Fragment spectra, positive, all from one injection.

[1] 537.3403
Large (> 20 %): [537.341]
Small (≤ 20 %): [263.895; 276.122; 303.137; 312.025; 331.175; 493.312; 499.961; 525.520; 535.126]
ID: Ion formula C28H50NaO8+; adduct and structure open. Another ion of the same compound would help confirm this. Retention 455 s.

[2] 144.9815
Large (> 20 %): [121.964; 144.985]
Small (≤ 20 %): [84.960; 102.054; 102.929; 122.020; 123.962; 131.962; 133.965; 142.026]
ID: Reads as inorganic or metal-containing ion. (p = 0.80). Retention 392 s.

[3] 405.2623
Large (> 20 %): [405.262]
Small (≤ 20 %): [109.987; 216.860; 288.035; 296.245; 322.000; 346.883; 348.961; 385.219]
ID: Ion formula C22H38NaO5+; adduct and structure open. Another ion of the same compound would help confirm this. Retention 455 s.

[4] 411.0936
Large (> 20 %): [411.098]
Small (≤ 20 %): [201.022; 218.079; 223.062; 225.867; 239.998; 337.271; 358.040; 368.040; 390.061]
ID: Best ion formula, uncertain: C22H16N2NaO5+. This scan alone may not settle the call. Retention 483 s.

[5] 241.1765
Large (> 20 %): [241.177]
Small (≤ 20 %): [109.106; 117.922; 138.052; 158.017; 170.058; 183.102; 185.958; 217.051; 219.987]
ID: Ion formula C12H26NaO3+; adduct and structure open. Another ion of the same compound would help confirm this. Retention 221 s.

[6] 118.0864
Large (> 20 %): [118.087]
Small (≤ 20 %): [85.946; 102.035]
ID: Ion formula C5H12NO2+; adduct and structure open. This scan alone may not settle the call. Retention 426 s.

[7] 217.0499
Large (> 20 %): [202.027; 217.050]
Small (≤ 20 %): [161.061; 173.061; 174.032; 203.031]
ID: Tentatively Isobergaptene, COc1cc2occc2c2oc(=O)ccc12 or a related isomer (C12H8O4, [M+H]+). Class: Coumarins and derivatives. This scan alone may not settle the call. (p = 0.62). Retention 262 s.
Chance of each structure for C12H8O4 [M+H]+: Bergapten, COc1c2ccoc2cc2oc(=O)ccc12 (0.30) | 2-methoxyfuro[3,2-g]chromen-5-one, COc1cc2cc3c(=O)ccoc3cc2o1 (0.05) | 4-methoxyfuro[2,3-f]chromen-7-one, COc1cc2oc(=O)ccc2c2occc12 (0.04) | Isobergaptene, COc1cc2occc2c2oc(=O)ccc12 (0.03) | 2-methoxyfuro[3,2-g]chromen-7-one, COc1cc2cc3ccc(=O)oc3cc2o1 (0.03) | other (0.55)

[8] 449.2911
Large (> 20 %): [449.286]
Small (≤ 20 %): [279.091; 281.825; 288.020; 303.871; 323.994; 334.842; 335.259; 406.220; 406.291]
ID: Best ion formula, uncertain: C24H42NaO6+. Another ion of the same compound would help confirm this. Retention 456 s.

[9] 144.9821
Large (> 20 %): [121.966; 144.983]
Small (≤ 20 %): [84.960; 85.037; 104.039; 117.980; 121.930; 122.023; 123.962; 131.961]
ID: Reads as inorganic or metal-containing ion. (p = 0.80). Retention 497 s.

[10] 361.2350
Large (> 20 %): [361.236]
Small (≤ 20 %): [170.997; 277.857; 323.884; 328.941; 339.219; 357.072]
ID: Best ion formula, uncertain: C20H34NaO4+. This scan alone may not settle the call. Retention 453 s.

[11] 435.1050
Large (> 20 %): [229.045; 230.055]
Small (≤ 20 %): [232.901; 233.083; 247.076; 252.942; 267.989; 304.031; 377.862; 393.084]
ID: Best ion formula, uncertain: C22H20NaO8+. (p = 0.55). Retention 252 s.

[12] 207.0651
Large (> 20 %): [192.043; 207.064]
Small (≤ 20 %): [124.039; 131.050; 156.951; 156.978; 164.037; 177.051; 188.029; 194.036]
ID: Ion formula C11H11O4+; adduct and structure open. This scan alone may not settle the call. Retention 249 s.

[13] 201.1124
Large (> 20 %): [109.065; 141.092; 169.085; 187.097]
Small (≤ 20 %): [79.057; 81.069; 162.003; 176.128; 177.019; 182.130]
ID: Precursor loses CH4O to 169.085. C10H17O4+; most likely C10H16O4 as [M+H]+. No structure assigned. This scan alone may not settle the call. (p = 0.84). Retention 275 s.
Chance of each structure for C10H16O4 [M+H]+: dimethyl cyclohexane-1,1-dicarboxylate, COC(=O)C1(C(=O)OC)CCCCC1 (0.06) | dimethyl cyclohexanedicarboxylate, COC(=O)C1CCC(C(=O)OC)CC1 (0.06) | other (0.88)

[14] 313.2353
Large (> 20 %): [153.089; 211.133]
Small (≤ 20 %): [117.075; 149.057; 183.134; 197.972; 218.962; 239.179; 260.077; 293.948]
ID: Best ion formula, uncertain: C18H33O4+. This scan alone may not settle the call. (p = 0.83). Retention 474 s.

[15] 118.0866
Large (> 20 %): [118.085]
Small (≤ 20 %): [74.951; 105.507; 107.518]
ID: Best ion formula, uncertain: C5H12NO2+. This scan alone may not settle the call. Retention 457 s.

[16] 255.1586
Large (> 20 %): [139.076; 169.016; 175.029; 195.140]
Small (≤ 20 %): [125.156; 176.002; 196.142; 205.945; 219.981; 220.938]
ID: No annotation. Retention 295 s.

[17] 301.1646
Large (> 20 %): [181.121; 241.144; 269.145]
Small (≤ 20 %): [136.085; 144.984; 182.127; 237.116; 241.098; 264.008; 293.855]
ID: Precursor loses C2H4O2 to 241.144. C15H25O6+; most likely C15H24O6 as [M+H]+. No structure assigned. This scan alone may not settle the call. (p = 0.91). Retention 345 s.

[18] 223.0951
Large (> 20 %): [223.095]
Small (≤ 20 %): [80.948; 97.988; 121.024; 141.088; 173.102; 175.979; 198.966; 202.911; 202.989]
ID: Ion formula C10H16NaO4+; adduct and structure open. Another ion of the same compound would help confirm this. Retention 273 s.

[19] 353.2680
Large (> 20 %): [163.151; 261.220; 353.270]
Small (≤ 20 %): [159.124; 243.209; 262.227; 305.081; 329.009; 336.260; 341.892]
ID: Main product ions: 261.220 C18H29O+, 243.209 C18H27+. Best ion formula, uncertain: C21H37O4+. (p = 0.80). Retention 416 s.

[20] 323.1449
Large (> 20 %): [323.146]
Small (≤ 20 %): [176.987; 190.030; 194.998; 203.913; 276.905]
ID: Best ion formula, uncertain: C15H24NaO6+. Another ion of the same compound would help confirm this. Retention 358 s.

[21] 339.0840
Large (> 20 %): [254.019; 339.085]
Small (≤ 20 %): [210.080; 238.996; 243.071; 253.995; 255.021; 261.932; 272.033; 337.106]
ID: Ion formula C17H16NaO6+; adduct and structure open. Retention 304 s.

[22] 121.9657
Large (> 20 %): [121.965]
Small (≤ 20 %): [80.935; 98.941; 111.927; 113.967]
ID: Reads as inorganic or metal-containing ion. This scan alone may not settle the call. (p = 0.69). Retention 533 s.

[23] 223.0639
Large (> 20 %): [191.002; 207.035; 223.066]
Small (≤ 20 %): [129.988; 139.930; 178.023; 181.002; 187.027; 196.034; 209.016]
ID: Reads as siloxane background ion. This scan alone may not settle the call. (p = 0.93). Retention 398 s.

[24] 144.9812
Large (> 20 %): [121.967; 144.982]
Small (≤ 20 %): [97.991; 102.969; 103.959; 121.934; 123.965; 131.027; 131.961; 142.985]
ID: Reads as inorganic or metal-containing ion. (p = 0.80). Retention 335 s.

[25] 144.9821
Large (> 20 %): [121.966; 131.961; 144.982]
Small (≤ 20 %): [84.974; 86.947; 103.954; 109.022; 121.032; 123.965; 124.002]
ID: Reads as inorganic or metal-containing ion. (p = 0.80). Retention 445 s.

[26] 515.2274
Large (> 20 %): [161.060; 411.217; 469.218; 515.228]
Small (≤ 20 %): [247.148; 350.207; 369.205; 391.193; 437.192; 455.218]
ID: Fragments: 411.217 C25H31O5+, 161.060 C10H9O2+. Best ion formula, uncertain: C28H35O9+. Retention 324 s.

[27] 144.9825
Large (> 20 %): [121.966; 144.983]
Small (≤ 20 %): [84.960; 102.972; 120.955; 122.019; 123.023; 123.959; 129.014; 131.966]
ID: Best ion formula, uncertain: C5H2N2NaS+. This scan alone may not settle the call. Much of the strong signal is not assigned to this ion. Retention 366 s.

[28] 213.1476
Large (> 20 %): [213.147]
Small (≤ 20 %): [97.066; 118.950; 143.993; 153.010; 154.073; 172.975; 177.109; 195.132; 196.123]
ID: Best ion formula, uncertain: C12H21O3+. This scan alone may not settle the call. Retention 236 s.

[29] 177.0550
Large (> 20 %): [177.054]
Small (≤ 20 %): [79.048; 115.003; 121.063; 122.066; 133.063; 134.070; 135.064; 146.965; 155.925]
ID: Ion formula C10H9O3+; adduct and structure open. This scan alone may not settle the call. Retention 200 s.

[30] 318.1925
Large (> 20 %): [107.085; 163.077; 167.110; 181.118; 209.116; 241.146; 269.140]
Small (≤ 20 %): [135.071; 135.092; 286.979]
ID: Ion formula C15H28NO6+; adduct and structure open. This scan alone may not settle the call. Much of the strong signal is not assigned to this ion. Retention 343 s.

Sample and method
Species: Citrus medica
MS platform: maXis 4G
Sample: extract: ethanol; strain: Citron; material: leaf
Dataset: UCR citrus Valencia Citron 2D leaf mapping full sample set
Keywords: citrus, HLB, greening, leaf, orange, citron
